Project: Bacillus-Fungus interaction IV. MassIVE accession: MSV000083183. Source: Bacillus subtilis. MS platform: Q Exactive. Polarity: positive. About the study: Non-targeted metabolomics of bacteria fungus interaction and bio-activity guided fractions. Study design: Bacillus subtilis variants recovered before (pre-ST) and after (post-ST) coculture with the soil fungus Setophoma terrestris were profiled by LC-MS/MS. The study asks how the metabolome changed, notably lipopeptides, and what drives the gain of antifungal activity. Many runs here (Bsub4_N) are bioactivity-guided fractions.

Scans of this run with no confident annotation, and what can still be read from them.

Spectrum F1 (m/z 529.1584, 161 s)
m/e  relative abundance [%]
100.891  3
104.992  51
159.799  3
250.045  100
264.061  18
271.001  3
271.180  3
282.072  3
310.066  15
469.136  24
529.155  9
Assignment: Precursor loses C2H4O2 to 469.136. Formula candidates: C27H26N2NaO8+, score 0.10.

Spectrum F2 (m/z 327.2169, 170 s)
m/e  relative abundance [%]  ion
79.054  24  C6H7+
81.070  52  C6H9+
91.054  12  C7H7+
93.070  29  C7H9+
97.065  12  C6H9O+
99.044  15  C5H7O2+
99.081  14  C6H11O+
107.086  15  C8H11+
119.086  21  C9H11+
121.101  95  C9H13+
125.096  14  C8H13O+
135.117  45  C10H15+ (C8H16O5 lost)
145.101  43  C11H13+ (C7H18O5 lost)
163.112  100  C11H15O+ (C7H16O4 lost)
177.128  16  C12H17O+ (C6H14O4 lost)
181.122  94  C11H17O2+ (C7H14O3 lost)
273.185  13  C18H25O2+ (3 H2O lost)
291.196  33  C18H27O3+ (2 H2O lost)
Assignment: A weak lead: FA 18:3;O3, C18H30O5, [M+H]+. (p = 0.67)

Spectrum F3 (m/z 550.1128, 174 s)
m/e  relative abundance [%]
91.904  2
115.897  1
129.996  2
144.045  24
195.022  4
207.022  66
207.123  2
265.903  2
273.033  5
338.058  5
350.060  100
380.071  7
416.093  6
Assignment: Formula candidates: C31H20NO9+, score 0.39.
